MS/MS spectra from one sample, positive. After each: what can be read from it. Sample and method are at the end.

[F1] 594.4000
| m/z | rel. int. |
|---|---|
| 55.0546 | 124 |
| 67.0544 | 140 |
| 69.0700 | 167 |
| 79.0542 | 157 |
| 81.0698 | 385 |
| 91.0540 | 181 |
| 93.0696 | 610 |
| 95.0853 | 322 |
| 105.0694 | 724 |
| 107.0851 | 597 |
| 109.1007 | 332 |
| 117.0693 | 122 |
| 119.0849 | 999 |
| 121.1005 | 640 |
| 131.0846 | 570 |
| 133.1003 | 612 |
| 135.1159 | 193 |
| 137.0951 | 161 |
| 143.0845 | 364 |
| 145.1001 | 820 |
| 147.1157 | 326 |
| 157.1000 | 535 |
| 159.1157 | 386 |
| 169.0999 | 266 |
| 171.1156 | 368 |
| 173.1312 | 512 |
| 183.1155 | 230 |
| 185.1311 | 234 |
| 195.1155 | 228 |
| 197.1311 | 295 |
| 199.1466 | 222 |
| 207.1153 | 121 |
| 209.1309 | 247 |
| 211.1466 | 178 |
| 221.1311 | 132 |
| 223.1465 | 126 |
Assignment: Fragments with one fitting formula: 119.0849 C9H11+, 117.0693 C9H9+, 109.1007 C8H13+, 107.0851 C8H11+, 105.0694 C8H9+, 95.0853 C7H11+, 93.0696 C7H9+, 91.0540 C7H7+, 81.0698 C6H9+, 79.0542 C6H7+, 69.0700 C5H9+, 67.0544 C5H7+, 55.0546 C4H7+. Possible markers: 91.0540 (benzyl or tropylium). Observed at 540 s.

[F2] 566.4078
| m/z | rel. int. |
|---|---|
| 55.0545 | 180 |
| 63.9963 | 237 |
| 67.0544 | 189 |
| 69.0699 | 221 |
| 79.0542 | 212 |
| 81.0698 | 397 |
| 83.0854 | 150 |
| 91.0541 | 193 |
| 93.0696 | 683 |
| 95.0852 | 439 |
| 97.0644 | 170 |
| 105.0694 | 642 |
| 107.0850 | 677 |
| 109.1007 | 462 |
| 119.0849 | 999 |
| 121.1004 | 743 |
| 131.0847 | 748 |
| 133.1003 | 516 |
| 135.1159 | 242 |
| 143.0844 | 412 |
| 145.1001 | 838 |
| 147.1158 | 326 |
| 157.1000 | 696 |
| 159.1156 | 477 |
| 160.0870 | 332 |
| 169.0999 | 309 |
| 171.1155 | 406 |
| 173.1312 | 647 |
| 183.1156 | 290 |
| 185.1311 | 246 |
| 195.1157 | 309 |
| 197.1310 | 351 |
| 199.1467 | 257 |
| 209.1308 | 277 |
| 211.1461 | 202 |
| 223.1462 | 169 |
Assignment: Fragments with one fitting formula: 119.0849 C9H11+, 109.1007 C8H13+, 107.0850 C8H11+, 105.0694 C8H9+, 95.0852 C7H11+, 93.0696 C7H9+, 91.0541 C7H7+, 83.0854 C6H11+, 81.0698 C6H9+, 79.0542 C6H7+, 69.0699 C5H9+, 67.0544 C5H7+, 55.0545 C4H7+. Possible markers: 91.0541 (benzyl or tropylium). Observed at 539 s.

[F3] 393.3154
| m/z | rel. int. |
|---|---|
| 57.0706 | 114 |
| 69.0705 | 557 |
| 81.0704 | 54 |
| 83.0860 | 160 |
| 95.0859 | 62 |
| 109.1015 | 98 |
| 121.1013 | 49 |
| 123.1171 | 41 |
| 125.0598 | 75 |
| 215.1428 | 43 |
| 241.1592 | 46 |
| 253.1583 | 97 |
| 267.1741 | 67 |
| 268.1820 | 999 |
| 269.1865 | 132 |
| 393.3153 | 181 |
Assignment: Fragments with one fitting formula: 109.1015 C8H13+, 95.0859 C7H11+, 83.0860 C6H11+, 81.0704 C6H9+, 69.0705 C5H9+, 57.0706 C4H9+. Observed at 538 s.

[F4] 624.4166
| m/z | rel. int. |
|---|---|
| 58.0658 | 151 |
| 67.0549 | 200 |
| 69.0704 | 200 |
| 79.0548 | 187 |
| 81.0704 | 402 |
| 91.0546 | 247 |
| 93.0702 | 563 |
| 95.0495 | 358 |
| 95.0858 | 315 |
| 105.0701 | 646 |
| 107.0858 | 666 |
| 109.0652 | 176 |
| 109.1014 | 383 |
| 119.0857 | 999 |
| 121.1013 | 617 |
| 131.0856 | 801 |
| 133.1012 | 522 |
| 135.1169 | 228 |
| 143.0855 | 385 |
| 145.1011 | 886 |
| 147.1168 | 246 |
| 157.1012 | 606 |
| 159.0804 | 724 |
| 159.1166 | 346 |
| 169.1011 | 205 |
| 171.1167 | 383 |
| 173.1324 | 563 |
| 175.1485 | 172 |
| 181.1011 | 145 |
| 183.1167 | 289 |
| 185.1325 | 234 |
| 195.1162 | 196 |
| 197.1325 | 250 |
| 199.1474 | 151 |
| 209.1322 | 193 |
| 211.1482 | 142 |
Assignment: Fragments with one fitting formula: 173.1324 C13H17+, 171.1167 C13H15+, 169.1011 C13H13+, 157.1012 C12H13+, 143.0855 C11H11+, 119.0857 C9H11+, 109.1014 C8H13+, 109.0652 C7H9O+, 107.0858 C8H11+, 105.0701 C8H9+, 95.0858 C7H11+, 93.0702 C7H9+, 91.0546 C7H7+, 81.0704 C6H9+, 79.0548 C6H7+, 69.0704 C5H9+, 67.0549 C5H7+, 58.0658 C3H8N+. Possible markers: 91.0546 (benzyl or tropylium). Observed at 538 s.

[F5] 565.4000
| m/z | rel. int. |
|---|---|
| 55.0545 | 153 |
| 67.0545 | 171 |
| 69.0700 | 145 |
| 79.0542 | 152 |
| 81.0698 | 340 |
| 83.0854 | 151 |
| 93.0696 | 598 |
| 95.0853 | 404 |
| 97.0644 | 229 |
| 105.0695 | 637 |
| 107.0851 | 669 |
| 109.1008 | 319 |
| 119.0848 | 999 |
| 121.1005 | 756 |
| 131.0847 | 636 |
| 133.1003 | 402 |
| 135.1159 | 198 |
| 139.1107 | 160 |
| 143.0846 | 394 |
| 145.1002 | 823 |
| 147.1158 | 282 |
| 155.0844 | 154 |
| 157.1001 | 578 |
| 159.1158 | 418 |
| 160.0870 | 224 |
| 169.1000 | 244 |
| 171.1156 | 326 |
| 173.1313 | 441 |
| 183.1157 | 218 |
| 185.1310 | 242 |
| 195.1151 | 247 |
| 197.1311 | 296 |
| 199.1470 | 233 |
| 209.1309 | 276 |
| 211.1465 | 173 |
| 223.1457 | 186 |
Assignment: Fragments with one fitting formula: 160.0870 C9H10N3+, 119.0848 C9H11+, 109.1008 C8H13+, 107.0851 C8H11+, 105.0695 C8H9+, 95.0853 C7H11+, 93.0696 C7H9+, 83.0854 C6H11+, 81.0698 C6H9+, 79.0542 C6H7+, 69.0700 C5H9+, 67.0545 C5H7+, 55.0545 C4H7+. Observed at 541 s.

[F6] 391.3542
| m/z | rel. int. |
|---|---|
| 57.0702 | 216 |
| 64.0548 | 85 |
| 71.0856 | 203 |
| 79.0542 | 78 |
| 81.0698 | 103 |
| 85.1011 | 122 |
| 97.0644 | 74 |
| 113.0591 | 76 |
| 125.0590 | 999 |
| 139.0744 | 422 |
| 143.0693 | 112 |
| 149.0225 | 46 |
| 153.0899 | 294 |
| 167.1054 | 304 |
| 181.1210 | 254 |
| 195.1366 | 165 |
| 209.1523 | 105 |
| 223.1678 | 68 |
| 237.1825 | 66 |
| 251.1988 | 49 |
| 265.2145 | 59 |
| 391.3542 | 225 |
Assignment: Fragments with one fitting formula: 85.1011 C6H13+, 81.0698 C6H9+, 79.0542 C6H7+, 71.0856 C5H11+, 57.0702 C4H9+. Observed at 541 s.

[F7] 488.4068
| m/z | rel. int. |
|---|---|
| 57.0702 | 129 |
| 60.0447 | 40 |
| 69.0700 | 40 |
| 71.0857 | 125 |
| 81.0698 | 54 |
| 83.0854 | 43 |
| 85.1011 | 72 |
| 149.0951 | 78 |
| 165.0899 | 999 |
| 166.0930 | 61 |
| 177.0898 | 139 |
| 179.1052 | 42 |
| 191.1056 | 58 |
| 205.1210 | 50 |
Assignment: Fragments with one fitting formula: 85.1011 C6H13+, 81.0698 C6H9+, 71.0857 C5H11+, 57.0702 C4H9+. Observed at 540 s.

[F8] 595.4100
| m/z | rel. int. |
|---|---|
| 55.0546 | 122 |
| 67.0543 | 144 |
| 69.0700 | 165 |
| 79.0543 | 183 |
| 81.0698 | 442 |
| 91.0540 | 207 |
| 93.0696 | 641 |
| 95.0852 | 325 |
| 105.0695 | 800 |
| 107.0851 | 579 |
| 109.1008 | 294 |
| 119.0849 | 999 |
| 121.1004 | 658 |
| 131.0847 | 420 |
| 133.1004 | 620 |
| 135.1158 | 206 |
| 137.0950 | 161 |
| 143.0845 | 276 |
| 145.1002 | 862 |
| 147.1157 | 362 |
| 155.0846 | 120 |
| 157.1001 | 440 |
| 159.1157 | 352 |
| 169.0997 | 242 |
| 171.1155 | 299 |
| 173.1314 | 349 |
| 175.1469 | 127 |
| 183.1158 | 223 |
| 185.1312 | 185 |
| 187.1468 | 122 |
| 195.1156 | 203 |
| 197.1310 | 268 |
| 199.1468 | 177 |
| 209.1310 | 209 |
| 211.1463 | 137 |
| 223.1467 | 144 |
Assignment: Fragments with one fitting formula: 119.0849 C9H11+, 109.1008 C8H13+, 107.0851 C8H11+, 105.0695 C8H9+, 95.0852 C7H11+, 93.0696 C7H9+, 91.0540 C7H7+, 81.0698 C6H9+, 79.0543 C6H7+, 69.0700 C5H9+, 67.0543 C5H7+, 55.0546 C4H7+. Possible markers: 91.0540 (benzyl or tropylium). Observed at 540 s.

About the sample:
Species: Euphorbiaceae
Mass spectrometer: Q-Exactive Plus
Study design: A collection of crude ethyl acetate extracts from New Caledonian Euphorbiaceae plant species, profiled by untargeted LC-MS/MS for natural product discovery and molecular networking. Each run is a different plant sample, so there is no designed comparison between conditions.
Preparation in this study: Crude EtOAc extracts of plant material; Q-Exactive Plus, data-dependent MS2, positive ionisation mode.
Extract: ethyl acetate
Method: Q-Exactive Plus, ddMS2, positive mode
Material: plant crude extract
Setting: New Caledonia
Data set: New Caledonian Euphorbiaceae part1
Accession: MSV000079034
